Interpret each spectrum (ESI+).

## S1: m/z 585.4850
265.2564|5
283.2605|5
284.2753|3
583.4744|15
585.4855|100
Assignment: Ion formula C36H66NaO4+; adduct and structure open. This ion alone may not settle the call. It comes off at 12.3 min.

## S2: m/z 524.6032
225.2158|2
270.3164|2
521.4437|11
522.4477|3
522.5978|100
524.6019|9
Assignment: Likely inorganic or metal-containing ion. It comes off at 13.0 min.

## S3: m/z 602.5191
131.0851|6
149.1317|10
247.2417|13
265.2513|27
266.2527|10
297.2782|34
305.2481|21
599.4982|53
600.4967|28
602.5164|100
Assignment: Small ions: 149.1317 C11H17+, 131.0851 C10H11+. It comes off at 12.1 min.

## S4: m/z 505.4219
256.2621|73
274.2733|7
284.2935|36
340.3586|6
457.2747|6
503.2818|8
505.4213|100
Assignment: Candidate ion formulas, none certain: C27H57N2O6+ (79% of fragment height). It comes off at 12.1 min.

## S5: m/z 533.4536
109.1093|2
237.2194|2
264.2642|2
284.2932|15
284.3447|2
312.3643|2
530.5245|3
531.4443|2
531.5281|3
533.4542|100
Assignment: Ion formula probably C32H62NaO4+. This ion alone may not settle the call. It comes off at 12.1 min.

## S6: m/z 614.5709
121.1020|4
125.0948|3
135.1173|5 C10H15+
149.1336|5
153.1264|4 C10H17O+
163.1480|5 C12H19+
177.1622|3
191.1799|5 C14H23+
247.2428|15 C18H31+
265.2533|23 C18H33O+
266.2579|4
283.2639|67 C18H35O2+
284.2666|9
285.2689|3
297.2791|100 C19H37O2+
298.2818|16
323.2569|3
579.5352|4 C37H71O4+ (loss of H2O + NH3)
Assignment: [M+NH4]+ of C37H72O5; a weak lead is (18-methoxy-18-oxooctadecan-7-yl) 12-hydroxyoctadecanoate, CCCCCCC(O)CCCCCCCCCCC(=O)OC(CCCCCC)CCCCCCCCCCC(=O)OC or something close to it. Likely class: Fatty Acyls. It comes off at 12.6 min.
Candidates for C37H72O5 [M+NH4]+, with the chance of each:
  (18-methoxy-18-oxooctadecan-7-yl) 12-hydroxyoctadecanoate, CCCCCCC(O)CCCCCCCCCCC(=O)OC(CCCCCC)CCCCCCCCCCC(=O)OC (0.18)
  other (0.82)

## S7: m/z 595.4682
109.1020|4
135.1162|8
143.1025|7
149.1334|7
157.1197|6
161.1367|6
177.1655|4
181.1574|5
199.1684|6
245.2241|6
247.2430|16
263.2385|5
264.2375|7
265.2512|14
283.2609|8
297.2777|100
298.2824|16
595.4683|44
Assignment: Small ions: 149.1334 C11H17+, 135.1162 C10H15+. It comes off at 12.4 min.

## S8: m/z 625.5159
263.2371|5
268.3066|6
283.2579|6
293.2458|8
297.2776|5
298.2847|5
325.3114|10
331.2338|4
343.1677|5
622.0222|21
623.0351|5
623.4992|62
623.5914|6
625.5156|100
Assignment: Ion formula probably C39H70NaO4+. This ion alone may not settle the call. It comes off at 12.4 min.

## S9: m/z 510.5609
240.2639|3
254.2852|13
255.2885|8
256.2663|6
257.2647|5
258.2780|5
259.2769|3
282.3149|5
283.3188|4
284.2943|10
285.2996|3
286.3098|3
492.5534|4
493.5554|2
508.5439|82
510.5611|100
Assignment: Ion formula C34H72NO+; adduct and structure open. It comes off at 12.4 min.

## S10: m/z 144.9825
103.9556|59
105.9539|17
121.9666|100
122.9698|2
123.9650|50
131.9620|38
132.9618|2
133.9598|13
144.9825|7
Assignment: Likely inorganic or metal-containing ion. It comes off at 12.3 min.

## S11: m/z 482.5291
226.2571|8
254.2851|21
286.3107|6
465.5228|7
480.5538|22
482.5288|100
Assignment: Ion formula C32H68NO+; adduct and structure open. A better scan would help confirm this. It comes off at 13.1 min.

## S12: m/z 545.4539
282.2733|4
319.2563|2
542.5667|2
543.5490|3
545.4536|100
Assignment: Ion formula probably C33H62NaO4+. This ion alone may not settle the call. It comes off at 13.1 min.

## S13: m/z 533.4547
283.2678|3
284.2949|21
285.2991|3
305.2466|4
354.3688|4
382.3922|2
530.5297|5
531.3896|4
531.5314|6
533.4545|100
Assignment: Ion formula probably C32H62NaO4+. This ion alone may not settle the call. It comes off at 12.0 min.

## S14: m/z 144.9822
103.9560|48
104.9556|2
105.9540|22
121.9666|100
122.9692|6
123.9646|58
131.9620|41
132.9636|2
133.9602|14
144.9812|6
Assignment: Likely inorganic or metal-containing ion. It comes off at 12.8 min.

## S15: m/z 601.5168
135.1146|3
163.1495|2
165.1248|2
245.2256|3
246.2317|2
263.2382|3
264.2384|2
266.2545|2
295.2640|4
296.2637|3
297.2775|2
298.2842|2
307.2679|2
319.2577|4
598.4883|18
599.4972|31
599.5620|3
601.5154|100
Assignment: Ion formula C37H70NaO4+; adduct and structure open. This ion alone may not settle the call. It comes off at 12.2 min.

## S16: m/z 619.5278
95.0843|1
107.0855|1 C8H11+
121.1013|2 C9H13+
149.1333|1 C11H17+
163.1473|1 C12H19+
247.2411|2 C18H31+
265.2531|2 C18H33O+
284.2610|1
293.2489|1 C19H33O2+
297.2792|10 C19H37O2+
298.2826|2
307.2647|1 C20H35O2+
321.2408|3
322.2390|1
323.2549|10 C18H36NaO3+
324.2593|2
617.5082|5
619.5276|100 precursor
Assignment: C37H72NaO5+; most likely C37H72O5 as [M+Na]+. No structure assigned. This ion alone may not settle the call. It comes off at 12.5 min.

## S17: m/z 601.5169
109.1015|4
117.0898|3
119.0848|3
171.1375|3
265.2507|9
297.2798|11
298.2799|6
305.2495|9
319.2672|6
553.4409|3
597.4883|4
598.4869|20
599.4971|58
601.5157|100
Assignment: Ion formula probably C37H70NaO4+. It comes off at 12.0 min.

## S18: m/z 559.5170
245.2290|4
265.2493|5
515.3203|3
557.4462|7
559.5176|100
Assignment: Ion formula C34H68N2NaO2+; adduct and structure open. This ion alone may not settle the call. It comes off at 12.7 min.

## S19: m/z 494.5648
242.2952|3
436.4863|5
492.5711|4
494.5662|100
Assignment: Ion formula probably C34H72N+. It comes off at 12.8 min.

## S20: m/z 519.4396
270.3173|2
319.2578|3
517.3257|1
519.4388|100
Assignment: Ion formula C31H60NaO4+; adduct and structure open. This ion alone may not settle the call. It comes off at 13.0 min.

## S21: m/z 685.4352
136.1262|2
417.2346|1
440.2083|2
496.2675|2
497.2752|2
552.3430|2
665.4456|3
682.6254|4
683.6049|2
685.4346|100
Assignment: Ion formula probably C42H63NaO4P+. This ion alone may not settle the call. It comes off at 12.4 min.

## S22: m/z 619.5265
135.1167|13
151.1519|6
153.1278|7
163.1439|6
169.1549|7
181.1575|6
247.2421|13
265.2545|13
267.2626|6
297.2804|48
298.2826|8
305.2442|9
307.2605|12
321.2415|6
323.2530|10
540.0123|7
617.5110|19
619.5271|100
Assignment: Ion formula probably C39H71O5+. A better scan would help confirm this. It comes off at 12.5 min.

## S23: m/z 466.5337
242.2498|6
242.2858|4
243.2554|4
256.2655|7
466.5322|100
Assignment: Ion formula probably C32H68N+. It comes off at 12.1 min.

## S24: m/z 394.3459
134.0961|18 C9H12N+
135.0963|2
282.2231|1 C20H28N+
322.2541|2 C23H32N+ (loss of C5H12)
323.2596|6 C23H33N+•
324.2623|2
394.3474|100 precursor
Assignment: [M+H]+ of C28H43N, probably DODPA, CC(C)(C)CC(C)(C)c1ccc(Nc2ccc(C(C)(C)CC(C)(C)C)cc2)cc1. It comes off at 12.1 min.
Candidates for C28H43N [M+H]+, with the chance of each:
  DODPA, CC(C)(C)CC(C)(C)c1ccc(Nc2ccc(C(C)(C)CC(C)(C)C)cc2)cc1 (0.71)
  CCCCCC(C)(C)c1ccc(Nc2ccc(C(C)(C)CCCCC)cc2)cc1 (0.12)
  CCC(C)(C)C(C)(C)c1ccc(Nc2ccc(C(C)(C)C(C)(C)CC)cc2)cc1 (0.04)
  other (0.13)

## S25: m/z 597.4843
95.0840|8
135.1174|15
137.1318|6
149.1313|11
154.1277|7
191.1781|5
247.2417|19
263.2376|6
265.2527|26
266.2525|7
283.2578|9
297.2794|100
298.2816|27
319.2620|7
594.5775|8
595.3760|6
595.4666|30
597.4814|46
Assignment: Candidate ion formulas, none certain: C34H65N2O6+ (66% of fragment height). Small ions: 137.1318 C10H17+, 135.1174 C10H15+. It comes off at 12.4 min.

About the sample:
Acquired on: maXis
Study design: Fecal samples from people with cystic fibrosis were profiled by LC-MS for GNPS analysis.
Run type: blank
Dataset: CF Fecal study
Tags: cystic fibrosis, fecal
Accession: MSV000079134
